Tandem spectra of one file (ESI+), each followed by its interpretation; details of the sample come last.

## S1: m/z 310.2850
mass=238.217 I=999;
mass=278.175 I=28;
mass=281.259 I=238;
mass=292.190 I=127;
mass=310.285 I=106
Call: Candidate ion formulas, none certain: C18H36N3O+ (score 0.71, explains 74%). Top candidate: [M+H]+ of C18H35N3O. If C18H36N3O+: assigned ions: 281.259 C17H33N2O+, 238.217 C15H28NO+. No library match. Retention 509 s.

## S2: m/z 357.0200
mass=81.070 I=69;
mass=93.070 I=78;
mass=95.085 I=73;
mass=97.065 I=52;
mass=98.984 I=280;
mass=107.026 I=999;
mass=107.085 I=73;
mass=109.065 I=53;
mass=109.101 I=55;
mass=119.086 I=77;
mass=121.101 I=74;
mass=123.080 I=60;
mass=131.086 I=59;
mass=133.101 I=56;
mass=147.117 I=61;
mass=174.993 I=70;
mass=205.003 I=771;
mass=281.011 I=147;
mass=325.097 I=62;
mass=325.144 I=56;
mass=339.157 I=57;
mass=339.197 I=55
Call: Fragments with one fitting formula: 147.117 C11H15+, 133.101 C10H13+, 131.086 C10H11+, 123.080 C8H11O+, 121.101 C9H13+, 119.086 C9H11+, 109.101 C8H13+, 109.065 C7H9O+, 107.085 C8H11+, 97.065 C6H9O+, 95.085 C7H11+, 93.070 C7H9+, 81.070 C6H9+. No formula scored well. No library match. Retention 536 s.

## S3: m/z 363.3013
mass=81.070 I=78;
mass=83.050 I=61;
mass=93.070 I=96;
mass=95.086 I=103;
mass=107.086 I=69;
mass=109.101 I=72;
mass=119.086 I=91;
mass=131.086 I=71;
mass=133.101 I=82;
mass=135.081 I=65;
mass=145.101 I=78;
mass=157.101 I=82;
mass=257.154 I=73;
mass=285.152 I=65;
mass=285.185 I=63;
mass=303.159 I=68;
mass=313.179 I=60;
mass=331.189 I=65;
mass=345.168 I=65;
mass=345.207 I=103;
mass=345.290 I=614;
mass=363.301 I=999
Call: Losses from the precursor: H2O to 345.290. Candidate ion formulas, none certain: C22H39N2O2+ (score 0.89, explains 69%). Top candidate: [M+H]+ of C22H38N2O2. If C22H39N2O2+: peaks explained: 345.290 C22H37N2O+, 157.101 C12H13+, 145.101 C11H13+, 135.081 C9H11O+, 133.101 C10H13+, 131.086 C10H11+, 119.086 C9H11+, 109.101 C8H13+, 107.086 C8H11+, 95.086 C7H11+, 93.070 C7H9+, 83.050 C5H7O+, 81.070 C6H9+. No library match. Retention 539 s.

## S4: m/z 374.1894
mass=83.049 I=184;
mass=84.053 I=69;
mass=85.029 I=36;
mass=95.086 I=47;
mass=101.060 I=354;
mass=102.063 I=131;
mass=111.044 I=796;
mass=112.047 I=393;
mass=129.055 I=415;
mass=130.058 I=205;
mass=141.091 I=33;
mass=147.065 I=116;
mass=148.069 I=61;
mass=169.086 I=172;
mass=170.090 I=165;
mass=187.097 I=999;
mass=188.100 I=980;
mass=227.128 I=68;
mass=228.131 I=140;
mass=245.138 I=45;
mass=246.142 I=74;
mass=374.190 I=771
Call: Losses from the precursor: C6H10O4 to 228.131. Fragments with one fitting formula: 169.086 C9H13O3+, 147.065 C6H11O4+, 129.055 C6H9O3+, 111.044 C6H7O2+, 101.060 C5H9O2+, 83.049 C5H7O+. No formula scored well. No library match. Retention 542 s.

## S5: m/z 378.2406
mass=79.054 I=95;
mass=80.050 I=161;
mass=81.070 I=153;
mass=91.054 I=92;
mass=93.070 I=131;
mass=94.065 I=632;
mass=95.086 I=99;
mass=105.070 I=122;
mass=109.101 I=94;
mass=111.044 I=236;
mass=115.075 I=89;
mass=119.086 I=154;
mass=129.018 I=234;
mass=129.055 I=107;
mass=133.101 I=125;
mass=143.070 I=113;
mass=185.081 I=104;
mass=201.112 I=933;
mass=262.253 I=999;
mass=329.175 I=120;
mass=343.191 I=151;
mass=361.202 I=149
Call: Best ion formula, uncertain: C18H37NO5P+. Retention 566 s.

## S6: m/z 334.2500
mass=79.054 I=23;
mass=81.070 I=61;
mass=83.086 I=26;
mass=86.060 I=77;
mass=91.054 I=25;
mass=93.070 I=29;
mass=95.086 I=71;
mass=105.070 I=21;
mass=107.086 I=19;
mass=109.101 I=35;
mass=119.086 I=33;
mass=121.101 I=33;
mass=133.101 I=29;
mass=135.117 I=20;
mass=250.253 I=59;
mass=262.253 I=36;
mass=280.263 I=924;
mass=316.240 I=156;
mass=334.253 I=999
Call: Losses from the precursor: H2O to 316.240. Fragments with one fitting formula: 95.086 C7H11+, 86.060 C4H8NO+, 81.070 C6H9+. Candidate ion formulas, none certain: C18H37ClNO2+ (score 0.12, explains 100%). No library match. Retention 583 s.

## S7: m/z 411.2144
mass=81.070 I=13 id=C6H9+;
mass=83.086 I=11 id=C6H11+;
mass=89.060 I=16;
mass=91.054 I=10 id=C7H7+;
mass=93.070 I=15 id=C7H9+;
mass=95.085 I=20 id=C7H11+;
mass=105.070 I=13 id=C8H9+;
mass=107.086 I=13 id=C8H11+;
mass=109.101 I=12 id=C8H13+;
mass=119.086 I=14 id=C9H11+;
mass=121.101 I=11 id=C9H13+;
mass=133.101 I=11 id=C10H13+;
mass=145.101 I=13 id=C11H13+;
mass=175.073 I=64 id=C9H12NaO2+;
mass=195.123 I=12 id=C8H19O5+;
mass=217.084 I=20 id=C11H14NaO3+;
mass=218.092 I=127 id=C11H15NaO3+•;
mass=219.099 I=20 id=C11H16NaO3+;
mass=355.152 I=202 id=C19H24NaO5+;
mass=376.315 I=10;
mass=396.191 I=55 id=C22H29NaO5+•;
mass=411.215 I=999 id=precursor
Call: C23H32NaO5+; most likely C23H32O5 as [M+Na]+. No structure assigned. Estimated probability 0.79. Retention 586 s.

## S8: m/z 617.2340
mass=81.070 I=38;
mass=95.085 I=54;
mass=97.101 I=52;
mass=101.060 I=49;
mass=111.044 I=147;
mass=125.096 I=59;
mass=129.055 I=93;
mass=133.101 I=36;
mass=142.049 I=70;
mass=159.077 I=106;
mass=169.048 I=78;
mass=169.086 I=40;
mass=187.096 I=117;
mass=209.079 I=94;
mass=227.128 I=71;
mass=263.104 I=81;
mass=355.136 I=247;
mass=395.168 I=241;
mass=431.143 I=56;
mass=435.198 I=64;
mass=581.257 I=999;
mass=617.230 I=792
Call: Losses from the precursor: HCl to 581.257. Fragments with one fitting formula: 159.077 C6H11N2O3+, 142.049 C6H8NO3+, 129.055 C6H9O3+, 125.096 C8H13O+, 111.044 C6H7O2+, 97.101 C7H13+, 95.085 C7H11+. No formula scored well. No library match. Retention 595 s.

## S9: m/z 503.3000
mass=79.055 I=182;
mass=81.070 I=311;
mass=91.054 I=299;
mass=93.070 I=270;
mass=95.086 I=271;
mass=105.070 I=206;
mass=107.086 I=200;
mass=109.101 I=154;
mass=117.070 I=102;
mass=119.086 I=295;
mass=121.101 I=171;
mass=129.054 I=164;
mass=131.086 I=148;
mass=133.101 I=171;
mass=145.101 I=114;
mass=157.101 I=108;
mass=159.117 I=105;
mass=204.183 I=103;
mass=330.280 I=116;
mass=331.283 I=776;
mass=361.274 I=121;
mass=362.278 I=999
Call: Fragments with one fitting formula: 159.117 C12H15+, 157.101 C12H13+, 145.101 C11H13+, 133.101 C10H13+, 131.086 C10H11+, 129.054 C6H9O3+, 121.101 C9H13+, 119.086 C9H11+, 117.070 C9H9+, 109.101 C8H13+, 107.086 C8H11+, 105.070 C8H9+, 95.086 C7H11+, 93.070 C7H9+, 91.054 C7H7+, 81.070 C6H9+, 79.055 C6H7+. Commonly read as 91.054 (benzyl or tropylium), though other structures fit. No formula scored well. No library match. Retention 597 s.

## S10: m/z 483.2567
mass=81.070 I=46 id=C6H9+;
mass=83.086 I=56 id=C6H11+;
mass=89.060 I=107 id=C4H9O2+;
mass=95.086 I=46 id=C7H11+;
mass=97.101 I=61 id=C7H13+;
mass=107.085 I=23;
mass=109.101 I=30 id=C8H13+;
mass=111.117 I=44 id=C8H15+;
mass=117.055 I=690 id=C5H9O3+;
mass=118.058 I=173;
mass=121.101 I=20;
mass=133.086 I=52 id=C6H13O3+;
mass=161.081 I=56 id=C7H13O4+;
mass=162.084 I=21;
mass=249.150 I=25;
mass=267.144 I=66 id=C11H23O7+;
mass=268.147 I=56;
mass=270.251 I=22;
mass=286.246 I=23;
mass=311.258 I=68 id=C19H35O3+;
mass=448.337 I=38;
mass=483.257 I=999 id=precursor
Call: C23H40NaO9+; most likely C23H40O9 as [M+Na]+. No structure assigned. This scan alone may not settle the call. Estimated probability 0.88. Retention 603 s.

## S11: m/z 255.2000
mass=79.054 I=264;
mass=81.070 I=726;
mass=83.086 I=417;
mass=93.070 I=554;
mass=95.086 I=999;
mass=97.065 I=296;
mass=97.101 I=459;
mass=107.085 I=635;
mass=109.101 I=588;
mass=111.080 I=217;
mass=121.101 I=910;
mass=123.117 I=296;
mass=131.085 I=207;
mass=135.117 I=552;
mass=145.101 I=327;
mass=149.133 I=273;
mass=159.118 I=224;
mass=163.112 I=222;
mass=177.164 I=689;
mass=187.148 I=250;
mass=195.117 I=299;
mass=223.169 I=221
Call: No formula scored well. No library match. Retention 611 s.

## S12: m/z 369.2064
mass=81.072 I=26;
mass=93.072 I=23;
mass=95.087 I=36;
mass=105.072 I=20;
mass=107.087 I=29;
mass=109.103 I=28;
mass=119.088 I=31;
mass=121.103 I=28;
mass=133.103 I=24;
mass=135.046 I=24;
mass=191.107 I=30;
mass=223.096 I=33;
mass=257.081 I=89 id=C15H13O4+;
mass=313.143 I=988 id=C19H21O4+;
mass=337.218 I=34;
mass=339.160 I=41 id=C21H23O4+;
mass=351.194 I=29;
mass=351.234 I=53;
mass=354.183 I=31;
mass=369.205 I=999 id=precursor
Call: Best ion formula, uncertain: C23H29O4+. Estimated probability 0.86. Retention 617 s.
Candidates for C23H28O4 [M+H]+, with the chance of each: 10% CC(C)(C)c1cc(C=O)cc(Cc2cc(C=O)cc(C(C)(C)C)c2O)c1O; 3% C=C(C)C1CCC#CC(=O)C(=C(C)C)c2cc(C(=O)OC(C)(C)C)c(o2)C1; 87% not listed

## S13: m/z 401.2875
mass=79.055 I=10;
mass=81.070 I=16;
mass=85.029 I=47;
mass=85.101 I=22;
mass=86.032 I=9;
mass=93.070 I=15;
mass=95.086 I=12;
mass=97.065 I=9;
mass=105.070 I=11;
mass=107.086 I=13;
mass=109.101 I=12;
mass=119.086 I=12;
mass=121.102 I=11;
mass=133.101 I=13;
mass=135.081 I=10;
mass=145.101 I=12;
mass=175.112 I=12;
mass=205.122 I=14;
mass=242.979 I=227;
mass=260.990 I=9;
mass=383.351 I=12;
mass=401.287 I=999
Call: Composition C20H42NaO6+; not identified further. Another ion of the same compound would help confirm this. Retention 620 s.

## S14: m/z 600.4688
mass=85.101 I=175 id=C6H13+;
mass=87.044 I=68 id=C4H7O2+;
mass=89.060 I=999 id=C4H9O2+;
mass=97.101 I=44 id=C7H13+;
mass=99.117 I=23;
mass=107.070 I=22;
mass=111.117 I=35;
mass=117.091 I=78 id=C6H13O2+;
mass=131.070 I=22;
mass=133.086 I=566 id=C6H13O3+;
mass=169.195 I=22;
mass=177.112 I=192 id=C8H17O4+;
mass=213.222 I=24;
mass=221.138 I=33;
mass=257.248 I=72 id=C16H33O2+;
mass=283.174 I=20;
mass=301.274 I=44 id=C18H37O3+;
mass=415.254 I=31;
mass=447.348 I=36;
mass=583.442 I=67 id=C30H63O10+
Call: Tentatively CCCCCCCCCCOCC(C)OCC(C)OCCOCCOCCOCCOCCOCCOCCO or a related isomer (C30H62O10, [M+NH4]+). Likely class: Organooxygen compounds. Estimated probability 0.50. Retention 650 s.
Candidates for C30H62O10 [M+NH4]+, with the chance of each: 50% CCCCCCCCCCOCC(C)OCC(C)OCCOCCOCCOCCOCCOCCOCCO; 3% Polidocanol, CCCCCCCCCCCCOCCOCCOCCOCCOCCOCCOCCOCCOCCO; 47% not listed

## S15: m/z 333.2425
mass=81.070 I=99 id=C6H9+;
mass=85.101 I=320 id=C6H13+;
mass=89.060 I=650;
mass=91.054 I=98 id=C7H7+;
mass=93.070 I=120 id=C7H9+;
mass=95.086 I=97 id=C7H11+;
mass=105.070 I=102 id=C8H9+;
mass=107.086 I=79 id=C8H11+;
mass=119.086 I=78 id=C9H11+;
mass=131.086 I=81 id=C10H11+;
mass=133.086 I=161;
mass=151.097 I=358;
mass=171.117 I=75 id=C13H15+;
mass=181.101 I=123 id=C14H13+;
mass=199.112 I=88;
mass=205.159 I=79 id=C14H21O+;
mass=217.159 I=182 id=C15H21O+;
mass=255.211 I=73 id=C19H27+;
mass=265.195 I=101 id=C20H25+;
mass=283.206 I=311 id=C20H27O+;
mass=283.241 I=74;
mass=301.216 I=999 id=C20H29O2+
Call: Best ion formula, uncertain: C21H33O3+. Estimated probability 0.76. Retention 655 s.

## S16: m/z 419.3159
mass=81.070 I=84 id=C6H9+;
mass=85.101 I=72 id=C6H13+;
mass=87.044 I=31;
mass=89.060 I=124;
mass=93.070 I=73 id=C7H9+;
mass=95.086 I=45 id=C7H11+;
mass=97.065 I=30;
mass=107.086 I=70 id=C8H11+;
mass=109.102 I=41 id=C8H13+;
mass=111.080 I=27;
mass=117.055 I=999 id=C5H9O3+;
mass=121.102 I=35;
mass=123.117 I=37;
mass=133.101 I=25;
mass=135.081 I=36;
mass=159.117 I=25;
mass=173.133 I=31;
mass=177.128 I=86 id=C12H17O+;
mass=179.143 I=67 id=C12H19O+;
mass=191.143 I=37;
mass=352.199 I=31;
mass=387.290 I=347 id=C25H39O3+
Call: Composition C26H43O4+; not identified further. This scan alone may not settle the call. Estimated probability 0.95. Retention 693 s.

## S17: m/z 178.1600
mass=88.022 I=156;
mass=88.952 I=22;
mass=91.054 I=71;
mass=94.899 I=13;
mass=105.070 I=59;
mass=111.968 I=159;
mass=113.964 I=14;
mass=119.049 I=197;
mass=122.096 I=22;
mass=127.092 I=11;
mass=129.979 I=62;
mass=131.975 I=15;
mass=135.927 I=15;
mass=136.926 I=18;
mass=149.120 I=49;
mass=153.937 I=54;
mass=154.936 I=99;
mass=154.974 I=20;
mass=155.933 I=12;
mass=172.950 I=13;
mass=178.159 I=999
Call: Best ion formula, uncertain: C12H20N+. Retention 786 s.

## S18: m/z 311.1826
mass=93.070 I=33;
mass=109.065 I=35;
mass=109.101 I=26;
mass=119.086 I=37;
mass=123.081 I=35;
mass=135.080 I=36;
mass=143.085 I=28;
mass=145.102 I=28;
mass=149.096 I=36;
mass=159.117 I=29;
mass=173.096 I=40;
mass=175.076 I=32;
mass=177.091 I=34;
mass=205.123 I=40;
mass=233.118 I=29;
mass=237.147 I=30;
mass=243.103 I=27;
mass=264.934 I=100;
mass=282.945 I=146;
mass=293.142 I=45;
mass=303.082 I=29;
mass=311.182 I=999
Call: Fragments with one fitting formula: 119.086 C9H11+, 109.101 C8H13+, 109.065 C7H9O+, 93.070 C7H9+. No formula scored well. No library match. Retention 821 s.

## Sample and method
Source given for the study: environmental samples
Acquired on: Q Exactive
Sample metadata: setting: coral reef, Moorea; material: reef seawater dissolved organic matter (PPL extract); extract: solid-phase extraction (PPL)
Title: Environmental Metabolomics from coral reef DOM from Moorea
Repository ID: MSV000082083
